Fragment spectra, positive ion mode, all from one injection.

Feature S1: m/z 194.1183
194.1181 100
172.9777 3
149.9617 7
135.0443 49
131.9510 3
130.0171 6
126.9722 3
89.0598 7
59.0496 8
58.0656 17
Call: Best ion formula, uncertain: C11H16NO2+. (p = 0.66). Retention 3.2 min.
Peak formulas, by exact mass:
- 58.0656: C3H8N+
- 59.0496: C3H7O+
- 135.0443: C8H7O2+
- 194.1181: C11H16NO2+ (precursor)
Structure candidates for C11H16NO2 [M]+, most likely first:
- (3-carboxyphenyl)methyl-trimethylazanium, C[N+](C)(C)Cc1cccc(C(=O)O)c1, p=0.47
- (4-carboxyphenyl)methyl-trimethylazanium, C[N+](C)(C)Cc1ccc(C(=O)O)cc1, p=0.05
- other, p=0.48

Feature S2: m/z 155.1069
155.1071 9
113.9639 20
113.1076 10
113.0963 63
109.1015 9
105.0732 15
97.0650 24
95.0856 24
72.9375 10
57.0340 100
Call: Ion C9H15O2+, likely [M+H]+ of C9H14O2; structure open. Likely class: Organooxygen compounds. (p = 0.90). Retention 3.2 min.
Peak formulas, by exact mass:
- 57.0340: C3H5O+
- 95.0856: C7H11+
- 97.0650: C6H9O+
- 109.1015: C8H13+
- 113.0963: C7H13O+
- 155.1071: C9H15O2+ (precursor)
Structure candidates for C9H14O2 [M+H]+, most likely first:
- non-3-ene-2,7-dione, CCC(=O)CCC=CC(C)=O, p=0.26
- 4-methyloct-3-ene-2,6-dione, CCC(=O)CC(C)=CC(C)=O, p=0.15
- 4-methyloct-4-ene-3,6-dione, CCC(=O)C=C(C)C(=O)CC, p=0.05
- other, p=0.54

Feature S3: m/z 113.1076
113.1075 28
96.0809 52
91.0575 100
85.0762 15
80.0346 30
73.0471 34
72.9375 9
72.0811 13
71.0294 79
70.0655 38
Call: Ion C6H13N2+, likely [M+H]+ of C6H12N2; structure open. Much of the strong signal is not assigned to this ion. Retention 3.4 min.

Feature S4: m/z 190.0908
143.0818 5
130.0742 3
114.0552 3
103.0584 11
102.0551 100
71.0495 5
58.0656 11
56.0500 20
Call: [M+H]+ of C7H12N2O4; best candidate, uncertain: 2-[3-(carboxymethyl)imidazolidin-1-yl]acetic acid, O=C(O)CN1CCN(CC(=O)O)C1. Likely class: Carboxylic acids and derivatives. The selected precursor is its M+1 isotope peak. (p = 0.58). Retention 3.1 min.

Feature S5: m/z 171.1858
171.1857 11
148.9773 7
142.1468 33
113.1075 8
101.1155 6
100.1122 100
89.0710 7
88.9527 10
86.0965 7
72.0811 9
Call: Ion C10H23N2+, likely [M+H]+ of C10H22N2; structure open. (p = 0.88). Retention 3.0 min.
Peak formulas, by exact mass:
- 72.0811: C4H10N+
- 86.0965: C5H12N+
- 100.1122: C6H14N+
- 113.1075: C6H13N2+
- 171.1857: C10H23N2+ (precursor)
Structure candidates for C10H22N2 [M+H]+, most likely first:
- N,N,N',N'-tetraethylethene-1,2-diamine, CCN(C=CN(CC)CC)CC, p=0.15
- other, p=0.85

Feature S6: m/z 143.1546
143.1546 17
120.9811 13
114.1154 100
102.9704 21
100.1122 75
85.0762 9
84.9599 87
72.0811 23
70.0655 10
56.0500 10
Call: Ion C8H19N2+, likely [M+H]+ of C8H18N2; structure open. (p = 0.74). Retention 3.4 min.
Peak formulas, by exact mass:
- 56.0500: C3H6N+
- 70.0655: C4H8N+
- 72.0811: C4H10N+
- 85.0762: C4H9N2+
- 100.1122: C6H14N+
- 143.1546: C8H19N2+ (precursor)

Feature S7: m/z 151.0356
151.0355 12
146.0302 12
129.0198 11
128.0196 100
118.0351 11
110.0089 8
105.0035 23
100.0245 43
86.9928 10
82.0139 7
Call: Reads as magnesium adduct ion (MgC5H7N2O2+). (p = 0.79). Retention 3.5 min.

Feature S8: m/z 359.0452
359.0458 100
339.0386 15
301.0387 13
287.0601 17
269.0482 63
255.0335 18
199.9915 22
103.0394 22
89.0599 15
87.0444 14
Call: Mass differences fit HF to 339.0386. By mass alone: 103.0394 C4H7O3+, 89.0599 C4H9O2+, 87.0444 C4H7O2+. Retention 3.1 min.

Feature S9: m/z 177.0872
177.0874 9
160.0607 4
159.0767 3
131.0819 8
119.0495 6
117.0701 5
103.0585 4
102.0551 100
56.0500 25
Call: Likely Ethylenediaminediacetic acid, O=C(O)CNCCNCC(=O)O (C6H12N2O4, [M+H]+). Likely class: Carboxylic acids and derivatives. (p = 0.72). Retention 3.1 min.
Peak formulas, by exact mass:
- 56.0500: C3H6N+
- 102.0551: C4H8NO2+ from *CCNCC(=O)O
- 131.0819: C5H11N2O2+
- 177.0874: C6H13N2O4+ (precursor)
Structure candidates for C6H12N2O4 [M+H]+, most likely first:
- Ethylenediaminediacetic acid, O=C(O)CNCCNCC(=O)O, p=0.72
- 2-[2-aminoethyl(carboxymethyl)amino]acetic acid, NCCN(CC(=O)O)CC(=O)O, p=0.11
- other, p=0.17

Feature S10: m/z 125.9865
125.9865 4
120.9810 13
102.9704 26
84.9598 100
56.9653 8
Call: Reads as calcium adduct ion (CaC3H4NO2+). (p = 0.65). Retention 2.9 min.

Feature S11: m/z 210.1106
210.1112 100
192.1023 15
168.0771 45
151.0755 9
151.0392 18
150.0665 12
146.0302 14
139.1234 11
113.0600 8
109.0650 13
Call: The ion is C9H17NNaO3+. This ion alone may not settle the call. Retention 3.5 min.

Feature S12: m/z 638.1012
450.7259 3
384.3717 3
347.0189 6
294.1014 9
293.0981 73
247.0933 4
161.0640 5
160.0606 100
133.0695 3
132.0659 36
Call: By mass alone: 160.0606 C6H10NO4+, 132.0659 C5H10NO3+. Retention 2.9 min.

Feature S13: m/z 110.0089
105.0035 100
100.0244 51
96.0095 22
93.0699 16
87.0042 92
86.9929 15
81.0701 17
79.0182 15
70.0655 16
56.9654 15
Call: Reads as magnesium adduct ion (MgC3H4NO2+). (p = 0.94). Retention 3.4 min.

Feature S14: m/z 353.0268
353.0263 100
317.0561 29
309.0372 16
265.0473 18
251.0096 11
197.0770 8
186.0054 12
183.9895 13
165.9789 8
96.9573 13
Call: Mass differences fit CO2 to 309.0372. Retention 3.0 min.

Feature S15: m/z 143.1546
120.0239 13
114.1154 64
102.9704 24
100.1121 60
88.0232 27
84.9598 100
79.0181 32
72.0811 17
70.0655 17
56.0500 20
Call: Ion C8H19N2+, likely [M+H]+ of C8H18N2; structure open. Much of the strong signal is not assigned to this ion. Retention 3.0 min.

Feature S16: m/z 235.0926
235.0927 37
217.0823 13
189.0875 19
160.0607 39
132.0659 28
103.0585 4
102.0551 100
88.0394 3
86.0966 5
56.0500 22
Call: Likely Ethylenediaminetriacetic acid, O=C(O)CNCCN(CC(=O)O)CC(=O)O (C8H14N2O6, [M+H]+). Likely class: Carboxylic acids and derivatives. (p = 0.71). Retention 3.3 min.
Peak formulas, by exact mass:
- 56.0500: C3H6N+
- 86.0966: C5H12N+
- 102.0551: C4H8NO2+ from *CCNCC(=O)O
- 132.0659: C5H10NO3+
- 160.0607: C6H10NO4+ from *CCN(CC(=O)O)CC(=O)O
- 189.0875: C7H13N2O4+
- 217.0823: C8H13N2O5+
- 235.0927: C8H15N2O6+ (precursor)
Structure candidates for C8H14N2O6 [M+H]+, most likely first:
- Ethylenediaminetriacetic acid, O=C(O)CNCCN(CC(=O)O)CC(=O)O, p=0.71
- other, p=0.29

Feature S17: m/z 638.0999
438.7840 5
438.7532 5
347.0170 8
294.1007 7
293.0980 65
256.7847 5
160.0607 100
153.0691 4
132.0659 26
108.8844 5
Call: By mass alone: 160.0607 C6H10NO4+, 132.0659 C5H10NO3+. Retention 3.4 min.

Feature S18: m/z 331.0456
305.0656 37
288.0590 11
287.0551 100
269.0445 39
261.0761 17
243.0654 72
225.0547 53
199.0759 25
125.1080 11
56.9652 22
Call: Ranked ion formulas (unconfirmed): C16H11O8+ 0.73. Under C16H11O8+: peaks explained: 287.0551 C15H11O6+, 269.0445 C15H9O5+, 243.0654 C14H11O4+, 225.0547 C14H9O3+, 199.0759 C13H11O2+. Mass differences fit CO2 to 287.0551. Retention 2.9 min.

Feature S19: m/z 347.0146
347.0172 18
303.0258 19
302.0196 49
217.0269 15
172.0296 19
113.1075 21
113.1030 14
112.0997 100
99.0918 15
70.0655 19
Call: Reads as iron adduct ion (FeC7H17NO11+). (p = 0.68). Retention 3.0 min.

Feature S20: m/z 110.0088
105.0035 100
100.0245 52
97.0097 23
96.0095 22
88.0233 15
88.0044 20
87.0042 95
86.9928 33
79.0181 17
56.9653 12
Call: Reads as magnesium adduct ion (MgC3H4NO2+). (p = 0.94). Retention 3.0 min.

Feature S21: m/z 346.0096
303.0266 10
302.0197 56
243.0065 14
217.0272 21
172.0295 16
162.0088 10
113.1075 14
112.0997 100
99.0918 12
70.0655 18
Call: Reads as iron adduct ion (FeC10H14N2O8+). This scan alone may not settle the call. (p = 0.70). Retention 2.9 min.

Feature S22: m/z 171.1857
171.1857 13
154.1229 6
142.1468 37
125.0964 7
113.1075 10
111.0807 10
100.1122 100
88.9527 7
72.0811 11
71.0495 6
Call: Ion C10H23N2+, likely [M+H]+ of C10H22N2; structure open. (p = 0.86). Retention 3.4 min.
Peak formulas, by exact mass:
- 72.0811: C4H10N+
- 100.1122: C6H14N+
- 113.1075: C6H13N2+
- 171.1857: C10H23N2+ (precursor)
Structure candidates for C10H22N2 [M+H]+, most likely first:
- N,N,N',N'-tetraethylethene-1,2-diamine, CCN(C=CN(CC)CC)CC, p=0.15
- other, p=0.85

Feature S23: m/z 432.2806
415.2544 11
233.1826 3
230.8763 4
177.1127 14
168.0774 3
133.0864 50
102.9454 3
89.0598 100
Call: Likely Nonaethylene glycol, OCCOCCOCCOCCOCCOCCOCCOCCOCCO (C18H38O10, [M+NH4]+). Likely class: Organooxygen compounds. (p = 0.86). Retention 3.3 min.
Peak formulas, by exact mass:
- 89.0598: C4H9O2+ from *CCOCCO
- 133.0864: C6H13O3+ from *CCOCCOCCO
- 177.1127: C8H17O4+ from *CCOCCOCCOCCO
- 415.2544: C18H39O10+
Structure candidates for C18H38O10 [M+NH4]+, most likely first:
- Nonaethylene glycol, OCCOCCOCCOCCOCCOCCOCCOCCOCCO, p=0.86
- other, p=0.14

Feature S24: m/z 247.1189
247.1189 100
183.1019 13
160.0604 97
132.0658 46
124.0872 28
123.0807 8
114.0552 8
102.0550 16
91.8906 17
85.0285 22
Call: Mass differences fit CH2O2 + H2O to 183.1019. By mass alone: 124.0872 C6H10N3+, 123.0807 C8H11O+, 114.0552 C5H8NO2+, 102.0550 C4H8NO2+, 85.0285 C4H5O2+. Retention 3.1 min.

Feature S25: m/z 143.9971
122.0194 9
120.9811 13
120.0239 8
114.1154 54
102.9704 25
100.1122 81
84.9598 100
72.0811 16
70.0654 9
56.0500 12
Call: Unknown. Retention 3.0 min.

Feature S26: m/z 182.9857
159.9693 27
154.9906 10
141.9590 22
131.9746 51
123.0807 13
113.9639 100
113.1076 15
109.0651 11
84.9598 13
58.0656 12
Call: Reads as inorganic or metal-containing ion. (p = 0.80). Retention 3.5 min.

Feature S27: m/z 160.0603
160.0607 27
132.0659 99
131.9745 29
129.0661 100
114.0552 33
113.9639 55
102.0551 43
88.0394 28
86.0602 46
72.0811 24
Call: The ion is C6H10NO4+. May be an in-source fragment. (p = 0.98). Retention 3.1 min.
Peak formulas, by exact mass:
- 72.0811: C4H10N+
- 86.0602: C4H8NO+
- 88.0394: C3H6NO2+
- 102.0551: C4H8NO2+
- 114.0552: C5H8NO2+
- 132.0659: C5H10NO3+
- 160.0607: C6H10NO4+ (precursor)

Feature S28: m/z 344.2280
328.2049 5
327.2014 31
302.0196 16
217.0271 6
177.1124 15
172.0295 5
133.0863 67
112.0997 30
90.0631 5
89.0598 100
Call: Likely heptaethylene glycol, OCCOCCOCCOCCOCCOCCOCCO (C14H30O8, [M+NH4]+). Likely class: Organooxygen compounds. (p = 0.90). Retention 3.0 min.
Peak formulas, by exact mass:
- 89.0598: C4H9O2+ from *CCOCCO
- 133.0863: C6H13O3+ from *CCOCCOCCO
- 177.1124: C8H17O4+ from *CCOCCOCCOCCO
- 327.2014: C14H31O8+
Structure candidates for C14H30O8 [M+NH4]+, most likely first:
- heptaethylene glycol, OCCOCCOCCOCCOCCOCCOCCO, p=0.90
- other, p=0.10

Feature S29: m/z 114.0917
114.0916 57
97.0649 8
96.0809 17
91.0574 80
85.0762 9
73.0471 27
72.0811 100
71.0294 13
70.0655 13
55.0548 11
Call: Ion C6H12NO+, likely [M+H]+ of C6H11NO; structure open. (p = 0.80). Retention 3.2 min.
Peak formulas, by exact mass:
- 55.0548: C4H7+
- 70.0655: C4H8N+
- 72.0811: C4H10N+
- 96.0809: C6H10N+
- 97.0649: C6H9O+
- 114.0916: C6H12NO+ (precursor)

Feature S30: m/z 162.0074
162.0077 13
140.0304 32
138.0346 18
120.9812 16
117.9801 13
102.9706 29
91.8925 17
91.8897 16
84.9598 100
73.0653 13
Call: Reads as metal adduct ion. (p = 0.53). Retention 3.0 min.

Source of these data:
Species: Rattus norvegicus
Instrument: Q Exactive
Sex: male
Study: Nicotine Feeding Response Metabolomics
MassIVE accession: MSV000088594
